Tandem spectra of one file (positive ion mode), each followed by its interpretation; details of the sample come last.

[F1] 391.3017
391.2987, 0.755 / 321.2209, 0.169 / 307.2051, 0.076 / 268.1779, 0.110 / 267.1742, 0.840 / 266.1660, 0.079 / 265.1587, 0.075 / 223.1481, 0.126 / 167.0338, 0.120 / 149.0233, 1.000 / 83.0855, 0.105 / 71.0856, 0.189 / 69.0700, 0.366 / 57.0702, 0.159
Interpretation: Low-mass fragments fit 83.0855 C6H11+, 71.0856 C5H11+, 69.0700 C5H9+, 57.0702 C4H9+. RT = 7.7 min

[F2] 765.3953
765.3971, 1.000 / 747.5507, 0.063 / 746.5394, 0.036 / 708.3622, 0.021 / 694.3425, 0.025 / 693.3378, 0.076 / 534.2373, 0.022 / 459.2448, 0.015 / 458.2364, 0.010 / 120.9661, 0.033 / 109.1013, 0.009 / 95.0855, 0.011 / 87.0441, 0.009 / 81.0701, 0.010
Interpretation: Low-mass fragments fit 109.1013 C8H13+, 95.0855 C7H11+, 87.0441 C4H7O2+, 81.0701 C6H9+. RT = 7.7 min

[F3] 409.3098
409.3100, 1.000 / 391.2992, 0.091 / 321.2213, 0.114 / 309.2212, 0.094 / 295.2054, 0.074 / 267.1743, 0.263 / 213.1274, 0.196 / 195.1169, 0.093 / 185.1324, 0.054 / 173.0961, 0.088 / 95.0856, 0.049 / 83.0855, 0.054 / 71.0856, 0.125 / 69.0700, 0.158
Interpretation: Best ion formula, uncertain: C28H41O2+. This scan alone may not settle the call. (p = 0.78). RT = 7.7 min.
Assigned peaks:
  69.0700 = C5H9+
  71.0856 = C5H11+
  83.0855 = C6H11+
  95.0856 = C7H11+
  173.0961 = C12H13O+
  185.1324 = C14H17+
  195.1169 = C15H15+
  213.1274 = C15H17O+
  267.1743 = C19H23O+
  295.2054 = C21H27O+
  309.2212 = C22H29O+
  321.2213 = C23H29O+
  391.2992 = C28H39O+
  409.3100 = C28H41O2+ precursor

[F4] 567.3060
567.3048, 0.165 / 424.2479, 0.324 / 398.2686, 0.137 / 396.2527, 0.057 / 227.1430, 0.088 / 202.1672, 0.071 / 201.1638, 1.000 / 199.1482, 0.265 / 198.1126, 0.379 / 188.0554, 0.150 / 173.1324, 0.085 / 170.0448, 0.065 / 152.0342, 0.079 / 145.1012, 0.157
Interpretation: Best ion formula, uncertain: C32H43N2O7+. (p = 0.58). RT = 7.7 min.
Assigned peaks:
  145.1012 = C11H13+
  152.0342 = C7H6NO3+
  170.0448 = C7H8NO4+
  173.1324 = C13H17+
  188.0554 = C7H10NO5+
  198.1126 = C10H16NO3+
  199.1482 = C15H19+
  201.1638 = C15H21+
  227.1430 = C16H19O+
  396.2527 = C25H34NO3+
  398.2686 = C25H36NO3+
  424.2479 = C26H34NO4+
  567.3048 = C32H43N2O7+ precursor

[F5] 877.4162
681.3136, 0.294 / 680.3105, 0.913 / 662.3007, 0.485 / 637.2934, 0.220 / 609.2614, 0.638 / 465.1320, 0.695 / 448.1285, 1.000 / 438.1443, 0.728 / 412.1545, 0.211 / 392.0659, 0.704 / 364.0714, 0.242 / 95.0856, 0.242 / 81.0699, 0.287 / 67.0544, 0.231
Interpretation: Low-mass fragments fit 95.0856 C7H11+, 81.0699 C6H9+, 67.0544 C5H7+. RT = 7.7 min

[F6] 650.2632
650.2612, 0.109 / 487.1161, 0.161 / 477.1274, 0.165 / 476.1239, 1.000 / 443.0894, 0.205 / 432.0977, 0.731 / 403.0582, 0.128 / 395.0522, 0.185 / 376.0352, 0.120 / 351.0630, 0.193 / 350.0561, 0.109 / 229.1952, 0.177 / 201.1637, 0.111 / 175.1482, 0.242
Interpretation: No confident match or formula. RT = 7.7 min

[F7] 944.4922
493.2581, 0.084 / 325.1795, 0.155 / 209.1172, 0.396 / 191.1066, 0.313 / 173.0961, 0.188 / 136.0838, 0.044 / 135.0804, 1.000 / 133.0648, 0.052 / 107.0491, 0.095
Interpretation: Likely formula C57H66O11 ([M+NH4]+, ion C57H70NO11+). (p = 0.85). RT = 7.7 min.
Candidates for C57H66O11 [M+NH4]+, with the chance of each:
  CC(C)(c1ccc(OCC(O)CO)cc1)c1ccc(OCC(O)COc2ccc(C(C)(C)c3ccc(OCC(O)COc4ccc(C(C)(C)c5ccc(OCC6CO6)cc5)cc4)cc3)cc2)cc1 (in silico): 16%
  something else: 84%
Assigned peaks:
  107.0491 = C7H7O+
  133.0648 = C9H9O+
  135.0804 = C9H11O+
  173.0961 = C12H13O+
  191.1066 = C12H15O2+
  209.1172 = C12H17O3+
  325.1795 = C21H25O3+
  493.2581 = C30H37O6+

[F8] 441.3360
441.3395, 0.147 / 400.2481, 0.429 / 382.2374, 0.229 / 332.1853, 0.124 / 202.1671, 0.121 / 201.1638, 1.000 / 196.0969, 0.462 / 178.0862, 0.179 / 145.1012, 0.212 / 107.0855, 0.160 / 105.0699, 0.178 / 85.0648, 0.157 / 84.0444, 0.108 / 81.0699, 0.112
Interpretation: Composition C29H45O3+; not identified further. This scan alone may not settle the call. (p = 0.91). RT = 7.6 min.
Assigned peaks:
  81.0699 = C6H9+
  85.0648 = C5H9O+
  105.0699 = C8H9+
  107.0855 = C8H11+
  145.1012 = C11H13+
  201.1638 = C15H21+
  441.3395 = C29H45O3+ precursor

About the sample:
Organism or sample type: Alternaria
Instrument: Q Exactive
Time: 3 weeks
Material: fungal culture extract
Method: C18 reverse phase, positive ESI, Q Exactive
Extract: ethyl acetate
Dataset: Chemical and Genetic Fungal Diversity
Keywords: LCMS, ALTERNARIA
